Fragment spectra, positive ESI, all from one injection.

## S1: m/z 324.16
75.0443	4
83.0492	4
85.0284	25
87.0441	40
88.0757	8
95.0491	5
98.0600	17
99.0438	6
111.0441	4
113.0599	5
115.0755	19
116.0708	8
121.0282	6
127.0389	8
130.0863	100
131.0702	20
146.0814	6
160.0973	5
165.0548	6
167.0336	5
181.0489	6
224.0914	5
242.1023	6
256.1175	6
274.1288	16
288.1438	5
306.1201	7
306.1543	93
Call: Small ions: 146.0814 C6H12NO3+, 131.0702 C6H11O3+, 130.0863 C6H12NO2+, 127.0389 C6H7O3+, 116.0708 C5H10NO2+, 115.0755 C6H11O2+, 99.0438 C5H7O2+, 98.0600 C5H8NO+, 88.0757 C4H10NO+, 87.0441 C4H7O2+, 85.0284 C4H5O2+. RT 1.0 min.

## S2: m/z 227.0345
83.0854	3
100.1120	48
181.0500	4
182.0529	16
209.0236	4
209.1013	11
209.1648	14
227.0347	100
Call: Unknown. RT 1.1 min.

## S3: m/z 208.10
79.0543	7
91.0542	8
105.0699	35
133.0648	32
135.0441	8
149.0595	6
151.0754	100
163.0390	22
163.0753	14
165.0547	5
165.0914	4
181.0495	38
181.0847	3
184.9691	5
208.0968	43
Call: No confident match or formula. RT 1.2 min.

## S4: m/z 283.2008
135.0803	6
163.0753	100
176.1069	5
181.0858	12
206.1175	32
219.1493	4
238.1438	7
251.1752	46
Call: Small ions: 135.0803 C9H11O+. RT 0.9 min.

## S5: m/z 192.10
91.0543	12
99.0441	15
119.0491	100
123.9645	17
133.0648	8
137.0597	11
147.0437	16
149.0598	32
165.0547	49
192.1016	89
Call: Small ions: 137.0597 C8H9O2+, 99.0441 C5H7O2+. RT 1.0 min.

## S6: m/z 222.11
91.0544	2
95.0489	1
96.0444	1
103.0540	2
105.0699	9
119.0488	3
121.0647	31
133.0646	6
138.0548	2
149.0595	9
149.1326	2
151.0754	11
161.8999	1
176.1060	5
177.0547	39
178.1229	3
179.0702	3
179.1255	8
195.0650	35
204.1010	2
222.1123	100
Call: No annotation. RT 1.1 min.

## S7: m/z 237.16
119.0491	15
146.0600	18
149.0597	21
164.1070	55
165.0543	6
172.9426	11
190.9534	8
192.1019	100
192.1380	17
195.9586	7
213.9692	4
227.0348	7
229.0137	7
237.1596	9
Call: Small ions: 164.1070 C10H14NO+. RT 1.1 min.

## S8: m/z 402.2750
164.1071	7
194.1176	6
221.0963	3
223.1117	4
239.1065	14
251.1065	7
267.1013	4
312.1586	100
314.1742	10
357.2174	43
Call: Small ions: 164.1071 C10H14NO+. RT 1.0 min.

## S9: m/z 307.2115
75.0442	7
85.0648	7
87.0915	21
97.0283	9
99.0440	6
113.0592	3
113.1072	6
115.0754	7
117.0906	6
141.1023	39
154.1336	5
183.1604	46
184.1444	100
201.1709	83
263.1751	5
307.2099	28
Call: Small ions: 154.1336 C8H16N3+, 141.1023 C7H13N2O+, 117.0906 C6H13O2+, 115.0754 C6H11O2+, 113.1072 C6H13N2+, 99.0440 C5H7O2+, 97.0283 C5H5O2+, 87.0915 C4H11N2+, 85.0648 C5H9O+, 75.0442 C3H7O2+. RT 1.1 min.

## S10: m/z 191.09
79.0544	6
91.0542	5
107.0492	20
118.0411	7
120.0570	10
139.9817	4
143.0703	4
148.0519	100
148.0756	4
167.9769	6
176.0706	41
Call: Small ions: 79.0544 C6H7+. RT 1.0 min.

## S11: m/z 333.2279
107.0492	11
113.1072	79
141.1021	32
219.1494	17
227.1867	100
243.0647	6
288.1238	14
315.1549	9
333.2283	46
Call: Small ions: 141.1021 C7H13N2O+, 113.1072 C6H13N2+, 107.0492 C7H7O+. RT 1.0 min.

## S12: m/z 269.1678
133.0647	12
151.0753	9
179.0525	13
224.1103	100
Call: No annotation. RT 1.0 min.

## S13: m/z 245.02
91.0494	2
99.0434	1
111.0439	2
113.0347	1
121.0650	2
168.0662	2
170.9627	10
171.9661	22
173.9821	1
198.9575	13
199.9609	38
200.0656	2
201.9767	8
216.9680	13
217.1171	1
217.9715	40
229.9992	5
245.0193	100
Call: Reads as inorganic or metal-containing ion. Estimated probability 0.80. RT 1.0 min.

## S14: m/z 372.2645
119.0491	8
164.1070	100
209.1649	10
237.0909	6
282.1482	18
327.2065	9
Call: Small ions: 164.1070 C10H14NO+. RT 1.1 min.

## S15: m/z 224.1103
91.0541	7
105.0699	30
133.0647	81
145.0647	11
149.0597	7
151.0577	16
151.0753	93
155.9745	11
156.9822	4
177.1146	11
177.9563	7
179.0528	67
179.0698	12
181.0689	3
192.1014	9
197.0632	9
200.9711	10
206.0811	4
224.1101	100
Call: Small ions: 105.0699 C8H9+, 91.0541 C7H7+. RT 1.1 min.

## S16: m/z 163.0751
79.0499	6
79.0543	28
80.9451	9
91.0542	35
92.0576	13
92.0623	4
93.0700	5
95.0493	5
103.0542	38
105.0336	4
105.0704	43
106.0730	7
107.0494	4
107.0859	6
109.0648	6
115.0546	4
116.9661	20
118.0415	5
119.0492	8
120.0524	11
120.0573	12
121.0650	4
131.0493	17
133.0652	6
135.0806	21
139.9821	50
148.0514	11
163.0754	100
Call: Small ions: 135.0806 C9H11O+, 121.0650 C8H9O+, 115.0546 C9H7+, 109.0648 C7H9O+, 107.0859 C8H11+, 107.0494 C7H7O+, 105.0704 C8H9+, 103.0542 C8H7+, 95.0493 C6H7O+, 93.0700 C7H9+, 91.0542 C7H7+, 79.0543 C6H7+. Often a marker: 91.0542 (benzyl or tropylium); isomers are possible. RT 0.9 min.

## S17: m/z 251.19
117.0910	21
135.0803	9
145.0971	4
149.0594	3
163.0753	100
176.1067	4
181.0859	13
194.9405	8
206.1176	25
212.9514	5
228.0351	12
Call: No confident match or formula. RT 1.1 min.

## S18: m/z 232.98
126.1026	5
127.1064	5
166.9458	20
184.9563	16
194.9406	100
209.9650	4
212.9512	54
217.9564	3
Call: Reads as inorganic or metal-containing ion. Estimated probability 0.80. RT 1.1 min.

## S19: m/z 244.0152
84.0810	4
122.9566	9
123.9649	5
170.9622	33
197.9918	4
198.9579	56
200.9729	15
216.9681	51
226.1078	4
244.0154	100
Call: Reads as inorganic or metal-containing ion. Estimated probability 0.80. RT 1.1 min.

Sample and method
Source given for the study: environmental samples
Acquired on: Q Exactive
Preparation in this study: Dissolved organic matter extracted by solid phase extraction (PPL); untargeted LC-MS/MS on a Q Exactive.
Material: coral reef dissolved organic matter (PPL extract)
Setting: coral reef incubation experiment
Extract: solid phase extraction PPL
Title: Coral reef DOM - REACTOME Hawaii 2017
Accession: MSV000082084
